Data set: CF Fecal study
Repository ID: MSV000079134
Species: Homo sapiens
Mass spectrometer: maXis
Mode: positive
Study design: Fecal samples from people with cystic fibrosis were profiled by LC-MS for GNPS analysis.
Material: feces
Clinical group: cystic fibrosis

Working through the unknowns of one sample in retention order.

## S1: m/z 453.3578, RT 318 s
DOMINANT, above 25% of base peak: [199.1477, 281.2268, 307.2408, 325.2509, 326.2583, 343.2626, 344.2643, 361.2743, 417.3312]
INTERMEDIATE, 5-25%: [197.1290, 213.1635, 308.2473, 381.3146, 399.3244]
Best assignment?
Tentative composition C27H49O5+. Some main peaks are unassigned, so the spectrum may be mixed.

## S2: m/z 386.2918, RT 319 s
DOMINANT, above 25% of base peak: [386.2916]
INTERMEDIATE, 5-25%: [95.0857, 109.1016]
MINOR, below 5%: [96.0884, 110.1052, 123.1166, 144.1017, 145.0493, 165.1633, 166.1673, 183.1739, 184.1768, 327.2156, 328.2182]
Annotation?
Ion C21H40NO5+, likely [M+H]+ of C21H39NO5; structure open.
Peak assignments: 386.2916: precursor; 327.2156: C18H31O5+; 183.1739: C12H23O+; 165.1633: C12H21+; 145.0493: C6H9O4+; 144.1017: C7H14NO2+; 123.1166: C9H15+; 109.1016: C8H13+; 95.0857: C7H11+

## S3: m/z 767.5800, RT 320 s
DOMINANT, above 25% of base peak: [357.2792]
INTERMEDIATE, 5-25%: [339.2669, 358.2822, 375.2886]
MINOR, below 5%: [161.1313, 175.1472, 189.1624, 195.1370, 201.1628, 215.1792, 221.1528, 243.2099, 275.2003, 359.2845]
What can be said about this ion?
[M+H]+ of C48H78O7; a weak lead is CC(CCC(=O)OC1CCC2(C)C(CCC3C2CC(O)C2(C)C(C(C)CCC(=O)O)CCC32)C1)C1CCC2C3CCC4CC(O)CCC4(C)C3CC(O)C12C or something close to it.
Ranked candidates for C48H78O7 [M+H]+: CC(CCC(=O)OC1CCC2(C)C(C1)CC(O)C1C2CCC2(C)C(C(C)CCC(=O)O)CCC12)C1CCC2C3C(O)CC4CC(O)CCC4(C)C3CCC12C 0.12; CC(CCC(=O)OC1CCC2(C)C(CCC3C2CC(O)C2(C)C(C(C)CCC(=O)O)CCC32)C1)C1CCC2C3CCC4CC(O)CCC4(C)C3CC(O)C12C 0.08; CC(CCC(=O)O)C1CCC2C3C(O)CC4CC(OC(=O)CCC(C)C5CCC6C7CCC8CC(O)CCC8(C)C7CC(O)C56C)CCC4(C)C3CCC12C 0.03; CC(CCC(=O)OC1CCC2(C)C(C1)CC(O)C1C2CCC2(C)C(C(C)CCC(=O)O)CCC12)C1CCC2C3CC(O)C4CC(O)CCC4(C)C3CCC12C 0.03; CC(CCC(=O)OC1CC2CC(O)CCC2(C)C2CCC3(C)C(C(C)CCC(=O)O)CCC3C12)C1CCC2C3C(O)CC4CC(O)CCC4(C)C3CCC12C 0.03; not listed 0.71
Peak assignments: 375.2886: C24H39O3+; 357.2792: C24H37O2+; 339.2669: C24H35O+; 175.1472: C13H19+

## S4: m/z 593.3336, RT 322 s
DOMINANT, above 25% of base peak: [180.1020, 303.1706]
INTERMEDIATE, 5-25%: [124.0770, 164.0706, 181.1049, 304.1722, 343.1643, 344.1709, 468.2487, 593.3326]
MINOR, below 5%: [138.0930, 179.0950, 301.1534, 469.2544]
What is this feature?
Tentatively Urobilinogen, CCC1=C(C)C(Cc2[nH]c(Cc3[nH]c(CC4NC(=O)C(C)=C4CC)c(C)c3CCC(=O)O)c(CCC(=O)O)c2C)NC1=O (C33H44N4O6, [M+H]+).
Ranked candidates for C33H44N4O6 [M+H]+: Urobilinogen, CCC1=C(C)C(Cc2[nH]c(Cc3[nH]c(CC4NC(=O)C(C)=C4CC)c(C)c3CCC(=O)O)c(CCC(=O)O)c2C)NC1=O 0.69; CCC1=C(C)C(Cc2[nH]c(Cc3[nH]c(CC4NC(=O)C(CC)=C4C)c(C)c3CCC(=O)O)c(CCC(=O)O)c2C)NC1=O 0.06; not listed 0.25
Peak assignments: 593.3326: precursor; 468.2487: C26H34N3O5+; 343.1643: C19H23N2O4+; 303.1706: C17H23N2O3+; 180.1020: C10H14NO2+; 164.0706: C9H10NO2+

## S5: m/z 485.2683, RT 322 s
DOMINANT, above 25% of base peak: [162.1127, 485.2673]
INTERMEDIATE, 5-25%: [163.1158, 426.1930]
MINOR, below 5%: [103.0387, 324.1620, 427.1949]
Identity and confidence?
Candidate ion formulas, none certain: C24H41N2O6S+, score 0.09. Losses from the precursor: C3H9N to 426.1930.

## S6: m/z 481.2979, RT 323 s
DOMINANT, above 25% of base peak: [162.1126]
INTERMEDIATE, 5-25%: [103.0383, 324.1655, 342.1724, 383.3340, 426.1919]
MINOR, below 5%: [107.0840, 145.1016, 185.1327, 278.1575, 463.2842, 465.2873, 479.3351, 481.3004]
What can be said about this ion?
Tentative composition C27H45O5S+. This spectrum alone may not be enough to confirm it. Some main peaks are unassigned, so the spectrum may be mixed.

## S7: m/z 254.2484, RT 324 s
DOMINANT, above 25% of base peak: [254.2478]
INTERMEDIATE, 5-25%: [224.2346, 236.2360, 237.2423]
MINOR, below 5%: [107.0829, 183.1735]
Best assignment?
Tentative composition C16H32NO+.

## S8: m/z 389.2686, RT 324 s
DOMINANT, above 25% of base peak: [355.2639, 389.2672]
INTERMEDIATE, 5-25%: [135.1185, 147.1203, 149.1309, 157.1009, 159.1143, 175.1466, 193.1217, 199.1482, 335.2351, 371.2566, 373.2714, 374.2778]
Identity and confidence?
The ion is C24H37O4+. This scan alone may not settle the call.

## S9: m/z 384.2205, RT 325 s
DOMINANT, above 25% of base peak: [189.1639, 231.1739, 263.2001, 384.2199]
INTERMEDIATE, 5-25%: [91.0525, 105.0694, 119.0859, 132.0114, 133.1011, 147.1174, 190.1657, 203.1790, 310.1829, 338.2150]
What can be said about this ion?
Tentative composition C20H34NO4S+.
Peak assignments: 384.2199: precursor; 338.2150: C19H32NO2S+; 310.1829: C17H28NO2S+; 263.2001: C17H27O2+; 231.1739: C16H23O+; 203.1790: C15H23+; 189.1639: C14H21+; 147.1174: C11H15+; 133.1011: C10H13+; 132.0114: C4H6NO2S+; 119.0859: C9H11+; 105.0694: C8H9+

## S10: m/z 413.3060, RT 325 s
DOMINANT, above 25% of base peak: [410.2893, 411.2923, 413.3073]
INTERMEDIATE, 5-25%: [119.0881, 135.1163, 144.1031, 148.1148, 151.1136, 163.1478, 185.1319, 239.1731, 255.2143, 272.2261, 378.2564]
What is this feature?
Tentative composition C23H42NO5+. The selected precursor is its M+1 isotope peak.

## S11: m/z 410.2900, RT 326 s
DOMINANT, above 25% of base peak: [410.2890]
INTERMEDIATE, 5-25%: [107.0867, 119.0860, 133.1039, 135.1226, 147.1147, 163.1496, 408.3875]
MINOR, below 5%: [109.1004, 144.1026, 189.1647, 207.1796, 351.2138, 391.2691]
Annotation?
The ion is C23H40NO5+. This scan alone may not settle the call.

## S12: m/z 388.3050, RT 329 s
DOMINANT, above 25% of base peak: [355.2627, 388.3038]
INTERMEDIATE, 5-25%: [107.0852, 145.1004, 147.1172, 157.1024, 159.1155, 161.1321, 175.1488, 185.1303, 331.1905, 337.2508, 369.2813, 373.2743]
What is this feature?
Fragments with one fitting formula: 161.1321 C12H17+, 147.1172 C11H15+, 107.0852 C8H11+.

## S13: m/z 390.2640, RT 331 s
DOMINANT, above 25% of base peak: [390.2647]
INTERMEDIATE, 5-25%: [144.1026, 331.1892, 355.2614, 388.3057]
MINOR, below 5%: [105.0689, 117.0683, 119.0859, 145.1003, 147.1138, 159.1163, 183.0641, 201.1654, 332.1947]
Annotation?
Tentative composition C23H36NO4+.

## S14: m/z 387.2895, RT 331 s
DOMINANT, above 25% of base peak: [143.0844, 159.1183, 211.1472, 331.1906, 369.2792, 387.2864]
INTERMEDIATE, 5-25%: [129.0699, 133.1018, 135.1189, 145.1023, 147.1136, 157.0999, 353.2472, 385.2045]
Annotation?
The ion is C25H39O3+.

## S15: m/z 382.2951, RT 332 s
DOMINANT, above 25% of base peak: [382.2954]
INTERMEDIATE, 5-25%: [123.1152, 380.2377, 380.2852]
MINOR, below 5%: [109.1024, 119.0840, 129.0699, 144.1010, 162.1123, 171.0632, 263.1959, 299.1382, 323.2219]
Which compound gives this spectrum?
Tentative composition C22H40NO4+.

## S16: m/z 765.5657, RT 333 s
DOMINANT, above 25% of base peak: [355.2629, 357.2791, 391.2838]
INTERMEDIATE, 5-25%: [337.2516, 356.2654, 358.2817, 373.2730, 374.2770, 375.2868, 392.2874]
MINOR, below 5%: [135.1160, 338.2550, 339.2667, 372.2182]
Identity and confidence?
Tentative composition C48H77O7+.
Peak assignments: 391.2838: C24H39O4+; 375.2868: C24H39O3+; 373.2730: C24H37O3+; 357.2791: C24H37O2+; 355.2629: C24H35O2+; 337.2516: C24H33O+; 135.1160: C10H15+

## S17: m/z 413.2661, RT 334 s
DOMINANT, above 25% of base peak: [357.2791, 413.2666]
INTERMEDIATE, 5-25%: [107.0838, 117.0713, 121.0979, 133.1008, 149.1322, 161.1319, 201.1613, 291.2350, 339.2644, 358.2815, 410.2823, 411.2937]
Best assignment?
Ion C24H38NaO4+, likely [M+Na]+ of C24H38O4; structure open. This scan alone may not settle the call.
Ranked candidates for C24H38O4 [M+Na]+: 3a,7k-chenodeoxy-cholic-acid, CC(CCC(=O)O)C1CCC2C3C(=O)CC4CC(O)CCC4(C)C3CCC12C 0.27; Apocholic acid, CC(CCC(=O)O)C1CCC2=C3CCC4CC(O)CCC4(C)C3CC(O)C21C 0.10; 12-Ketolithocholic acid, CC(CCC(=O)O)C1CCC2C3CCC4CC(O)CCC4(C)C3CC(=O)C12C 0.05; not listed 0.58
Peak assignments: 413.2666: precursor; 339.2644: C22H36NaO+; 161.1319: C12H17+; 149.1322: C11H17+; 133.1008: C10H13+

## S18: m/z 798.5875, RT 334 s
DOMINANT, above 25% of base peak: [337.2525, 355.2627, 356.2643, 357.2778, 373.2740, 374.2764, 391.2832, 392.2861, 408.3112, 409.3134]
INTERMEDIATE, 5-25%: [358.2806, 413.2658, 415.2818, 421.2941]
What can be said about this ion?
[2M+NH4]+ of C24H38O4; probably 7alpha-hydroxy-3-oxo-5beta-cholan-24-oate, CC(CCC(=O)O)C1CCC2C3C(O)CC4CC(=O)CCC4(C)C3CCC12C or a near isomer. This ion alone may not settle the call.
Peak assignments: 421.2941: C25H41O5+; 415.2818: C26H39O4+; 413.2658: C26H37O4+; 408.3112: C24H42NO4+; 391.2832: C24H39O4+; 373.2740: C24H37O3+; 357.2778: C24H37O2+; 355.2627: C24H35O2+; 337.2525: C24H33O+

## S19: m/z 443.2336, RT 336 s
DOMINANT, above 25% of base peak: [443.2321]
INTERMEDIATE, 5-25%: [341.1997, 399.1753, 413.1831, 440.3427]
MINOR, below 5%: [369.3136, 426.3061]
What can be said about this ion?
The ion is C28H31N2O3+.

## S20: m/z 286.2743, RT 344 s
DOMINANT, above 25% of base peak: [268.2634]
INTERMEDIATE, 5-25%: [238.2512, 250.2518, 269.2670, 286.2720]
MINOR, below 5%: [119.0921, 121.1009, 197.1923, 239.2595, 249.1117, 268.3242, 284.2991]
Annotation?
[M+H]+ of C17H35NO2; a weak lead is 1-aminoheptadec-3-ene-1,2-diol, CCCCCCCCCCCCCC=CC(O)C(N)O or something close to it.
Peak assignments: 286.2720: precursor; 268.2634: C17H34NO+; 250.2518: C17H32N+; 238.2512: C16H32N+; 121.1009: C9H13+

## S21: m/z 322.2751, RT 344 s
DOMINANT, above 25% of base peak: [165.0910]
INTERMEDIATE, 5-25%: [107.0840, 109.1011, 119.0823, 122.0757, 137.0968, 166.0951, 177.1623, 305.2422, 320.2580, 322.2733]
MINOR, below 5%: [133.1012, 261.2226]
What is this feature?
Candidate ion formulas, none certain: C20H36NO2+, score 0.58. Top candidate: [M+H]+ of C20H35NO2. Under C20H36NO2+: peaks explained: 261.2226 C18H29O+, 165.0910 C10H13O2+, 137.0968 C9H13O+, 133.1012 C10H13+, 109.1011 C8H13+.

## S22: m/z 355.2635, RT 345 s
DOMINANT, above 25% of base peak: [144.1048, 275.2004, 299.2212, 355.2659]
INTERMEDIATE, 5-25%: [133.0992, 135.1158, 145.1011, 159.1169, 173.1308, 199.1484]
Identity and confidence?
Tentative composition C24H35O2+. This scan alone may not settle the call.

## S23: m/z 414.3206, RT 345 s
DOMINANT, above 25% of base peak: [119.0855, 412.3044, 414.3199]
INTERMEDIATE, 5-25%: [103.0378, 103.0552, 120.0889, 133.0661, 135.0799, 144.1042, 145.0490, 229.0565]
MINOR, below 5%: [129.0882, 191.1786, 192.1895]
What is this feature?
Tentative composition C23H44NO5+. This scan alone may not settle the call.

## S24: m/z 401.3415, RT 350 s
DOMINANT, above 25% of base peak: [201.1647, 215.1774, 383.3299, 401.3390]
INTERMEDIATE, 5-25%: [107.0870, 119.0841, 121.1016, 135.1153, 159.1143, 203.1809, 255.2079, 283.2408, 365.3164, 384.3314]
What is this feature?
The ion is C27H45O2+. This scan alone may not settle the call.

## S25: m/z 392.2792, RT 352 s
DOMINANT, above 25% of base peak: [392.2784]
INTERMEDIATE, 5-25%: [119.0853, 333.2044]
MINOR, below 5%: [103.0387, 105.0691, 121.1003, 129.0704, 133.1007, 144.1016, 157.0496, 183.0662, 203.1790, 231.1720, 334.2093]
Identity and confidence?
Tentative composition C21H39NNaO4+. This ion alone may not settle the call.
Peak assignments: 392.2784: precursor; 333.2044: C18H30NaO4+; 231.1720: C14H24NaO+; 203.1790: C15H23+; 183.0662: C9H11O4+; 157.0496: C7H9O4+; 144.1016: C7H14NO2+; 133.1007: C10H13+; 129.0704: C10H9+; 121.1003: C9H13+; 119.0853: C9H11+; 105.0691: C8H9+; 103.0387: C4H7O3+

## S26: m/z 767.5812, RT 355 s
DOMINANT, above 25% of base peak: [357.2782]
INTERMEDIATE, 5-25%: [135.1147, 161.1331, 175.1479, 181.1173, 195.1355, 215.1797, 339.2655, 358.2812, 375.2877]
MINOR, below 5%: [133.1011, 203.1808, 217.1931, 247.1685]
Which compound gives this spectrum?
[M+H]+ of C48H78O7; a weak lead is CC(CCC(=O)OC1CCC2(C)C(CCC3C2CC(O)C2(C)C(C(C)CCC(=O)O)CCC32)C1)C1CCC2C3CCC4CC(O)CCC4(C)C3CC(O)C12C or something close to it.
Ranked candidates for C48H78O7 [M+H]+: CC(CCC(=O)OC1CCC2(C)C(C1)CC(O)C1C2CCC2(C)C(C(C)CCC(=O)O)CCC12)C1CCC2C3C(O)CC4CC(O)CCC4(C)C3CCC12C 0.12; CC(CCC(=O)OC1CCC2(C)C(CCC3C2CC(O)C2(C)C(C(C)CCC(=O)O)CCC32)C1)C1CCC2C3CCC4CC(O)CCC4(C)C3CC(O)C12C 0.08; CC(CCC(=O)O)C1CCC2C3C(O)CC4CC(OC(=O)CCC(C)C5CCC6C7CCC8CC(O)CCC8(C)C7CC(O)C56C)CCC4(C)C3CCC12C 0.03; CC(CCC(=O)OC1CCC2(C)C(C1)CC(O)C1C2CCC2(C)C(C(C)CCC(=O)O)CCC12)C1CCC2C3CC(O)C4CC(O)CCC4(C)C3CCC12C 0.03; CC(CCC(=O)OC1CC2CC(O)CCC2(C)C2CCC3(C)C(C(C)CCC(=O)O)CCC3C12)C1CCC2C3C(O)CC4CC(O)CCC4(C)C3CCC12C 0.03; not listed 0.71
Peak assignments: 375.2877: C24H39O3+; 357.2782: C24H37O2+; 247.1685: C16H23O2+; 215.1797: C16H23+; 203.1808: C15H23+; 175.1479: C13H19+; 161.1331: C12H17+; 133.1011: C10H13+

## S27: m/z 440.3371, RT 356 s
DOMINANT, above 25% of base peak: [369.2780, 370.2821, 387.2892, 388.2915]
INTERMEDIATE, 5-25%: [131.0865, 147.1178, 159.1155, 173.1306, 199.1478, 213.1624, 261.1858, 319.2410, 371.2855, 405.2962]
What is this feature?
[M+NH4]+ of C25H42O5; probably Cholic Acid, Methyl Ester, COC(=O)CCC(C)C1CCC2C3C(O)CC4CC(O)CCC4(C)C3CC(O)C12C or a near isomer.
Ranked candidates for C25H42O5 [M+NH4]+: Cholic Acid, Methyl Ester, COC(=O)CCC(C)C1CCC2C3C(O)CC4CC(O)CCC4(C)C3CC(O)C12C 0.06; COC(=O)CCC(C)C1CC(O)C2C3C(O)CC4CC(O)CCC4(C)C3CCC12C 0.04; not listed 0.90
Peak assignments: 387.2892: C25H39O3+; 369.2780: C25H37O2+; 213.1624: C16H21+; 199.1478: C15H19+; 147.1178: C11H15+; 131.0865: C10H11+

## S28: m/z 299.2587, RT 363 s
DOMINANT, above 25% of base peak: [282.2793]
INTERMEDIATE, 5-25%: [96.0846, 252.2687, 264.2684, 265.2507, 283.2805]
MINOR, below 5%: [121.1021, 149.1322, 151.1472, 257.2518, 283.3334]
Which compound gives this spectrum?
Tentative composition C18H35O3+. This scan alone may not settle the call. Some main peaks are unassigned, so the spectrum may be mixed.

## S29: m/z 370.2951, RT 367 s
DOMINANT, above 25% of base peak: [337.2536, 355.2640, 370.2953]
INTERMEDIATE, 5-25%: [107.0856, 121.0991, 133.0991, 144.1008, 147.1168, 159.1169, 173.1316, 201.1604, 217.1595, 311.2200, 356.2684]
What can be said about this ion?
Tentative composition C21H40NO4+.
